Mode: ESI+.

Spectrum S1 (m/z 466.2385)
strong (>30%): 181.139 225.165 [C17H21+] 303.054
medium (5-30%): 86.104 112.081 123.049 [C4H11O2S+] 136.065 145.106 [C8H17S+] 152.064 156.083 [C11H10N+] 159.122 [C9H19S+] 160.083 166.092 169.140 180.106 [C7H18NO2S+] 209.131 226.165 [C13H24NS+] 253.158 273.168 279.171 [C15H23N2O3+ (C8H13NO2S lost)] 345.150 [C15H25N2O5S+ (C8H11N lost)] 464.285
Interpretation: Ion C23H36N3O5S+, likely [M+H]+ of C23H35N3O5S; structure open. This scan alone may not settle the call. Retention time: 276 s.

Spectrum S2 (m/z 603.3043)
strong (>30%): 313.180
medium (5-30%): 116.076 120.086 180.107 200.097 227.107 [C15H15O2+] 228.092 251.142 263.143 269.153 279.138 [C19H19O2+] 295.169 314.182 341.173 [C16H25N2O6+] 342.174 488.234 601.324
weak (<5%): 182.086 264.149 303.176 315.184 323.162 [C16H23N2O5+]
Interpretation: Ion formula probably C30H43N4O9+. Retention time: 274 s.

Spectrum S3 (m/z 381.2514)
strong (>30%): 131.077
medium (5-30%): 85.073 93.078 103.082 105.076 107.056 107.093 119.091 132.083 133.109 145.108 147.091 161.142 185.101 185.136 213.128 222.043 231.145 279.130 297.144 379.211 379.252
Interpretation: Ion formula probably C18H37O8+. Another ion of the same compound would help confirm this. Some main peaks are unassigned, so the spectrum may be mixed. Retention time: 268 s.

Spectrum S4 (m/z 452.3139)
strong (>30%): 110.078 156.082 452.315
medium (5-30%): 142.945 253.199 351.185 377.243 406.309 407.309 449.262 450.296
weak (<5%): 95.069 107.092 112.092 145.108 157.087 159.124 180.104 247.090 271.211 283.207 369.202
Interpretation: The ion is C24H42N3O5+. This scan alone may not settle the call. Retention time: 275 s.

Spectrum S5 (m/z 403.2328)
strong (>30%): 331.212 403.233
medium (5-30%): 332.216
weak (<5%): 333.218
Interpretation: Ion C18H36NaO8+, likely [M+Na]+ of C18H36O8; structure open. Retention time: 266 s.
Ranked candidates for C18H36O8 [M+Na]+: CC(O)COC(C)COC(C)COC(C)COC(C)COCCC(=O)O: 30% | CCC(C)COCCOCCOCCOCCOCCOCCC(=O)O: 12% | CC(O)COC(C)COC(C)COC(C)COC(C)COC(C)C(=O)O (in silico): 3% | other: 55%

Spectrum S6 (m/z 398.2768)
strong (>30%): 331.213 [C17H31O6+ (CH9NO2 lost)]
medium (5-30%): 131.076 346.090
weak (<5%): 91.062 103.082 109.107 117.098 251.186 263.087 337.086 379.247 381.313 391.097 395.244 396.248
Interpretation: Ion C18H40NO8+, likely [M+NH4]+ of C18H36O8; structure open. Another ion of the same compound would help confirm this. Retention time: 267 s.

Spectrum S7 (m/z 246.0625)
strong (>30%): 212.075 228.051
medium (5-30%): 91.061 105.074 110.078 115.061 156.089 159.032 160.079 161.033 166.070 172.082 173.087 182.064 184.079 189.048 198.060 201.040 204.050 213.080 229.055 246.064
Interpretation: Precursor loses H2O to 228.051, H2S to 212.075, CH3NO to 201.040. Formula candidates: C10H16NO2S2+, score 0.09. Retention time: 265 s.

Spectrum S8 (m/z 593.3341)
strong (>30%): 343.168 344.175 593.335 [C33H45N4O6+ precursor]
medium (5-30%): 345.179 466.235 [C26H32N3O5+ (C7H13NO lost)] 468.251 [C26H34N3O5+ (C7H11NO lost)] 469.257 [C28H37O6+ (C5H8N4 lost)] 470.262 591.319
weak (<5%): 346.181 467.242 [C28H35O6+ (C5H10N4 lost)]
Interpretation: Ion C33H45N4O6+, likely [M+H]+ of C33H44N4O6; structure open. Class: Tetrapyrroles and derivatives. Retention time: 261 s.
Ranked candidates for C33H44N4O6 [M+H]+: CCC1=C(C)C(=O)NC1CC1=NC(=Cc2[nH]c(CC3NC(=O)C(CC)C3C)c(C)c2CCC(=O)O)C(CCC(=O)O)=C1C (in silico): 12% | CCC=C(C)C(Cc1[nH]c(C=C2N=C(CC3NC(=O)C(C)=C3CC)C(C)=C2CCC(=O)O)c(CCC(=O)O)c1C)NC=O: 4% | other: 84%

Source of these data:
Organism: Mus musculus
Acquired on: impact
Sample metadata: latitude and longitude as deposited: 32.84 N, 117.26 W; method: LC-MS C18 positive ESI, maXis Impact; health: Chagas disease (infected); treatment: Trypanosoma cruzi infection (CL+Luc); time: day 64 post-infection; material: feces; extract: 50% methanol; infection phase: post
Keywords: Chagas, fecal, Trypanosoma cruzi
Repository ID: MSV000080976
